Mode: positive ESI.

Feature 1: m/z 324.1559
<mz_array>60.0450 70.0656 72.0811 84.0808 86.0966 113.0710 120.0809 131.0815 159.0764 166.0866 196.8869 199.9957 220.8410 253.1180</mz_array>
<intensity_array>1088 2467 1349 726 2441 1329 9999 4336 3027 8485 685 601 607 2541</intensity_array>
<ion>"C2H6NO+" "C4H8N+" "C4H10N+" "C5H10N+" "C5H12N+" "C5H9N2O+" "C8H10N+" "C5H11N2O2+ (C10H11NO3 lost)" "C6H11N2O3+ (C9H11NO2 lost)" "C9H12NO2+ (C6H10N2O3 lost)" "" "" "" "C12H17N2O4+ (C3H5NO lost)"</ion>
ID: [M+H]+ of C15H21N3O5; probably Ala-Ser-Phe, CC(N)C(=O)NC(CO)C(=O)NC(Cc1ccccc1)C(=O)O or a near isomer. Confidence 0.75. Observed at 1.5 min.
Structure candidates for C15H21N3O5 [M+H]+, most likely first: Ala-Ser-Phe, CC(N)C(=O)NC(CO)C(=O)NC(Cc1ccccc1)C(=O)O 0.75; not listed 0.25

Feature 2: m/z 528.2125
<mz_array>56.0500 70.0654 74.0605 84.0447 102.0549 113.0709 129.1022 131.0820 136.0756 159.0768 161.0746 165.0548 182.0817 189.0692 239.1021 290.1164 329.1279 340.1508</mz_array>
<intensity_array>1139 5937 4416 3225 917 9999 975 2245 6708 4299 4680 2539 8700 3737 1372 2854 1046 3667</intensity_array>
<ion>"C3H6N+" "C4H8N+" "C3H8NO+" "C4H6NO+" "C4H8NO2+" "C5H9N2O+" "C6H13N2O+" "C5H11N2O2+" "C8H10NO+" "C6H11N2O3+" "C6H13N2OS+" "C9H9O3+" "C9H12NO3+" "" "C11H15N2O4+" "" "" "C15H22N3O6+ (C7H12N2O2S lost)"</ion>
ID: Best ion formula, uncertain: C22H34N5O8S+. Confidence 0.76. Observed at 2.0 min.
Structure candidates for C22H33N5O8S [M+H]+, most likely first: CSCCC(N)C(=O)NCC(=O)NC(C(=O)NC(Cc1ccc(O)cc1)C(=O)NCC(=O)O)C(C)O (in silico) 0.10; CSCCC(NC(=O)C(C)NC(=O)C(Cc1ccc(O)cc1)NC(=O)C(N)CO)C(=O)NCC(=O)O 0.03; CSCCC(NC(=O)C(NC(=O)CN)C(C)O)C(=O)NCC(=O)NC(Cc1ccc(O)cc1)C(=O)O (in silico) 0.03; not listed 0.84

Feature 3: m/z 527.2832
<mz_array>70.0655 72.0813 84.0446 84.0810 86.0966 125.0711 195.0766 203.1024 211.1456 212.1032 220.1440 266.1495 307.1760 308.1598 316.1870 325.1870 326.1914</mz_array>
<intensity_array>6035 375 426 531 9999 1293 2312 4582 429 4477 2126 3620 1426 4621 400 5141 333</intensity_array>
<ion>"C4H8N+" "" "C4H6NO+" "C5H10N+" "C5H12N+" "C6H9N2O+" "C9H11N2O3+" "C8H15N2O4+" "" "C9H14N3O3+" "C12H18N3O+" "C13H20N3O3+" "" "C15H22N3O4+" "C14H26N3O5+" "" ""</ion>
ID: Best ion formula, uncertain: C23H39N6O8+. Confidence 0.78. Observed at 2.1 min.

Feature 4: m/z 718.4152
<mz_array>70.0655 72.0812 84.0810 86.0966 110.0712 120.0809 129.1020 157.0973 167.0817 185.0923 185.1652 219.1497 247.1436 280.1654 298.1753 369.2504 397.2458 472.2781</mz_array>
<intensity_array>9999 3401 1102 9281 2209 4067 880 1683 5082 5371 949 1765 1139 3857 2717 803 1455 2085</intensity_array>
<ion>"C4H8N+" "C4H10N+" "C5H10N+" "C5H12N+" "C5H8N3+" "C8H10N+" "C6H13N2O+" "C7H13N2O2+" "C8H11N2O2+" "C8H13N2O3+" "C10H21N2O+" "C13H19N2O+" "C14H19N2O2+" "C14H22N3O3+" "" "C18H33N4O4+" "C19H33N4O5+" "C21H38N5O7+"</ion>
ID: Ion C35H56N7O9+, likely [M+H]+ of C35H55N7O9; structure open. Confidence 0.74. Observed at 3.3 min.

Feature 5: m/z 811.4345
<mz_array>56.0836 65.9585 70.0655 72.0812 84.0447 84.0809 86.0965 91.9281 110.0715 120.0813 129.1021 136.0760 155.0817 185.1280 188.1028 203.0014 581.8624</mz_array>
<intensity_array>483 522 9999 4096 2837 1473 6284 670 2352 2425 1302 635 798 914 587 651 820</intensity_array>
<ion>"" "" "C4H8N+" "C4H10N+" "C4H6NO+" "C5H10N+" "C5H12N+" "" "C5H8N3+" "C8H10N+" "C6H13N2O+" "C8H10NO+" "C7H11N2O2+" "C9H17N2O2+" "C7H14N3O3+" "" ""</ion>
ID: Ion C38H60N8NaO10+, likely [M+Na]+ of C38H60N8O10; structure open. This ion alone may not settle the call. Confidence 0.81. Observed at 3.5 min.

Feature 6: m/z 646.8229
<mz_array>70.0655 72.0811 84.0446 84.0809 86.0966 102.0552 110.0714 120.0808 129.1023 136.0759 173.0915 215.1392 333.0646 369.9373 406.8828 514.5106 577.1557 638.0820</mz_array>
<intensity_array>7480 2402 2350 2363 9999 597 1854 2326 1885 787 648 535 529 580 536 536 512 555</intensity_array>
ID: Small ions: 173.0915 C7H13N2O3+, 136.0759 C8H10NO+, 129.1023 C6H13N2O+, 120.0808 C8H10N+, 110.0714 C5H8N3+, 102.0552 C4H8NO2+, 86.0966 C5H12N+, 84.0809 C5H10N+, 84.0446 C4H6NO+, 72.0811 C4H10N+, 70.0655 C4H8N+. Observed at 3.6 min.

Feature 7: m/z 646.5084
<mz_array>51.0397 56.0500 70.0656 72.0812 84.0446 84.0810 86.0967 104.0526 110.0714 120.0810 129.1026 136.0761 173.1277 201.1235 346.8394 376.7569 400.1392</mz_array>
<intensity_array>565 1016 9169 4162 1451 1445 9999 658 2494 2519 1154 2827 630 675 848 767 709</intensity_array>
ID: Small ions: 136.0761 C8H10NO+, 129.1026 C6H13N2O+, 120.0810 C8H10N+, 110.0714 C5H8N3+, 86.0967 C5H12N+, 84.0810 C5H10N+, 84.0446 C4H6NO+, 72.0812 C4H10N+, 70.0656 C4H8N+, 56.0500 C3H6N+. Observed at 3.7 min.

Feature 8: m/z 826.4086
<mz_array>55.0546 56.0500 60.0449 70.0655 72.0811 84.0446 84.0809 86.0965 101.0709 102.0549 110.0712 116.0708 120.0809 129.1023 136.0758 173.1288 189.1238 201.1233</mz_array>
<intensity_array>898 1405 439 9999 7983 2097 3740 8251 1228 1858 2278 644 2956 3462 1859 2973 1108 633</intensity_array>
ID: Small ions: 173.1288 C8H17N2O2+, 136.0758 C8H10NO+, 129.1023 C6H13N2O+, 120.0809 C8H10N+, 116.0708 C5H10NO2+, 110.0712 C5H8N3+, 102.0549 C4H8NO2+, 101.0709 C4H9N2O+, 86.0965 C5H12N+, 84.0809 C5H10N+, 84.0446 C4H6NO+, 72.0811 C4H10N+, 70.0655 C4H8N+, 56.0500 C3H6N+, 55.0546 C4H7+. Observed at 3.9 min.

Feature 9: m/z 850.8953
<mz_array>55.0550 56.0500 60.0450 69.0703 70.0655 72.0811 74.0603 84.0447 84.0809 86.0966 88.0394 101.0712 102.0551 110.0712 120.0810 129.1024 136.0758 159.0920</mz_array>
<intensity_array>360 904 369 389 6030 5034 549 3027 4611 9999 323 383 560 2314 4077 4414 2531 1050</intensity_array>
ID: Small ions: 159.0920 C10H11N2+, 136.0758 C8H10NO+, 129.1024 C6H13N2O+, 120.0810 C8H10N+, 110.0712 C5H8N3+, 102.0551 C4H8NO2+, 86.0966 C5H12N+, 84.0809 C5H10N+, 84.0447 C4H6NO+, 74.0603 C3H8NO+, 72.0811 C4H10N+, 70.0655 C4H8N+, 56.0500 C3H6N+. Observed at 4.3 min.

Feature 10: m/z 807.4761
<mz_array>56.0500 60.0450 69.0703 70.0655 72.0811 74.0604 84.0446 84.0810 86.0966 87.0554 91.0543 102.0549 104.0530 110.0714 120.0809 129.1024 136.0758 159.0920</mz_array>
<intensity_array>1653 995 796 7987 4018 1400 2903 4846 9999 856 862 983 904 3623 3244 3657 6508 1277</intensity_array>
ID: Small ions: 159.0920 C10H11N2+, 136.0758 C8H10NO+, 129.1024 C6H13N2O+, 120.0809 C8H10N+, 110.0714 C5H8N3+, 102.0549 C4H8NO2+, 91.0543 C7H7+, 87.0554 C3H7N2O+, 86.0966 C5H12N+, 84.0810 C5H10N+, 84.0446 C4H6NO+, 74.0604 C3H8NO+, 72.0811 C4H10N+, 70.0655 C4H8N+, 69.0703 C5H9+, 60.0450 C2H6NO+, 56.0500 C3H6N+. Observed at 4.5 min.

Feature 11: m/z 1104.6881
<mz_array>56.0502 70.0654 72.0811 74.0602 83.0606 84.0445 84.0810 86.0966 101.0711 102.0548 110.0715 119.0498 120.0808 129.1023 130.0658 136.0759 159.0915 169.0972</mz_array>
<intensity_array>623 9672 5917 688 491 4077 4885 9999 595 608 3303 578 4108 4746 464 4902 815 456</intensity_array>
<ion>"C3H6N+" "C4H8N+" "C4H10N+" "C3H8NO+" "C4H7N2+" "C4H6NO+" "C5H10N+" "C5H12N+" "C4H9N2O+" "C4H8NO2+" "C5H8N3+" "C8H7O+" "C8H10N+" "C6H13N2O+" "C9H8N+" "C8H10NO+" "C10H11N2+" "C8H13N2O2+"</ion>
ID: Best ion formula, uncertain: C51H90N15O12+. Confidence 0.71. Observed at 4.6 min.

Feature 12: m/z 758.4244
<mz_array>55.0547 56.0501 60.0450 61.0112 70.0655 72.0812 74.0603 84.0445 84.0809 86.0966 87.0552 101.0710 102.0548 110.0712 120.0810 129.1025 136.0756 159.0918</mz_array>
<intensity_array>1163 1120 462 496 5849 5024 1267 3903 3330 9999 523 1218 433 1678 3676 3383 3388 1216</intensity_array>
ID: Small ions: 159.0918 C10H11N2+, 136.0756 C8H10NO+, 129.1025 C6H13N2O+, 120.0810 C8H10N+, 110.0712 C5H8N3+, 101.0710 C4H9N2O+, 87.0552 C3H7N2O+, 86.0966 C5H12N+, 84.0809 C5H10N+, 84.0445 C4H6NO+, 74.0603 C3H8NO+, 72.0812 C4H10N+, 70.0655 C4H8N+, 56.0501 C3H6N+, 55.0547 C4H7+. Observed at 4.9 min.

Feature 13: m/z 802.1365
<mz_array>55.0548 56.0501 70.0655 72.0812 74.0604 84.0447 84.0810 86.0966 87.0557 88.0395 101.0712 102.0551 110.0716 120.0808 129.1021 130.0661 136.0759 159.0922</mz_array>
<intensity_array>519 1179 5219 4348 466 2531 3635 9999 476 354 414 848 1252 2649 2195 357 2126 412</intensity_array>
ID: Small ions: 136.0759 C8H10NO+, 129.1021 C6H13N2O+, 120.0808 C8H10N+, 110.0716 C5H8N3+, 102.0551 C4H8NO2+, 86.0966 C5H12N+, 84.0810 C5H10N+, 84.0447 C4H6NO+, 72.0812 C4H10N+, 70.0655 C4H8N+, 56.0501 C3H6N+, 55.0548 C4H7+. Observed at 4.9 min.

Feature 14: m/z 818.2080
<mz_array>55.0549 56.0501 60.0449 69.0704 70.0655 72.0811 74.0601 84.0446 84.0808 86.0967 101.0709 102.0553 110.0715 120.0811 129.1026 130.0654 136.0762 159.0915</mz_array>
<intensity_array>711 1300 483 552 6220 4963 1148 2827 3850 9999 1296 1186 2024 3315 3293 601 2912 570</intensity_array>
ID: Small ions: 159.0915 C10H11N2+, 136.0762 C8H10NO+, 130.0654 C9H8N+, 129.1026 C6H13N2O+, 120.0811 C8H10N+, 110.0715 C5H8N3+, 102.0553 C4H8NO2+, 101.0709 C4H9N2O+, 86.0967 C5H12N+, 84.0808 C5H10N+, 84.0446 C4H6NO+, 74.0601 C3H8NO+, 72.0811 C4H10N+, 70.0655 C4H8N+, 69.0704 C5H9+, 56.0501 C3H6N+, 55.0549 C4H7+. Observed at 4.9 min.

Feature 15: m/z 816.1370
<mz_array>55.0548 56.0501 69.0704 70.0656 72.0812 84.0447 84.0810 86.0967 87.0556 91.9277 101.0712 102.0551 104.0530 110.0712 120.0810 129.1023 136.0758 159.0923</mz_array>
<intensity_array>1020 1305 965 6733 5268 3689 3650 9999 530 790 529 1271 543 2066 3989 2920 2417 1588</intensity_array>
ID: Small ions: 159.0923 C10H11N2+, 136.0758 C8H10NO+, 129.1023 C6H13N2O+, 120.0810 C8H10N+, 110.0712 C5H8N3+, 102.0551 C4H8NO2+, 101.0712 C4H9N2O+, 87.0556 C3H7N2O+, 86.0967 C5H12N+, 84.0810 C5H10N+, 84.0447 C4H6NO+, 72.0812 C4H10N+, 70.0656 C4H8N+, 69.0704 C5H9+, 56.0501 C3H6N+, 55.0548 C4H7+. Observed at 4.9 min.
